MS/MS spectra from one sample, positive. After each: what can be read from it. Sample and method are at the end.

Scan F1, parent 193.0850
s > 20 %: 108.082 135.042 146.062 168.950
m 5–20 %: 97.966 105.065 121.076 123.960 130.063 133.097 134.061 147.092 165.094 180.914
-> Tentative composition C11H13O3+. This spectrum alone may not be enough to confirm it. Some main peaks are unassigned, so the spectrum may be mixed. Elutes at 51 s.

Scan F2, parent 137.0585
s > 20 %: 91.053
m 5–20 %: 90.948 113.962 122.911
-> Ion C8H9O2+, likely [M+H]+ of C8H8O2; structure open. A better scan would help confirm this. Confidence 0.74. Elutes at 90 s.
Chance of each structure for C8H8O2 [M+H]+: 0.28 Phenylacetic acid, O=C(O)Cc1ccccc1; 0.03 2-Hydroxyacetophenone, O=C(CO)c1ccccc1; 0.69 something else
Peak formulas, by exact mass: 91.053 C7H7+ (CH2O2 lost)

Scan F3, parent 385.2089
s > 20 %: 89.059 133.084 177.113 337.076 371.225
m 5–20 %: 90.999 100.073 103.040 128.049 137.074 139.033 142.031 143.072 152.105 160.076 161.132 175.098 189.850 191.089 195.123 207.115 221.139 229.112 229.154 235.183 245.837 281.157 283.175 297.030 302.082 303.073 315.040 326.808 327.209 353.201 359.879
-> Small ions: 128.049 C9H6N+, 89.059 C4H9O2+. Possible markers: 89.059 (polyethylene glycol unit). Elutes at 68 s.

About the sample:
Source: Homo sapiens
Acquired on: maXis
Sample: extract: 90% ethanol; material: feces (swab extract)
Data set: AMG 500 09202016
MassIVE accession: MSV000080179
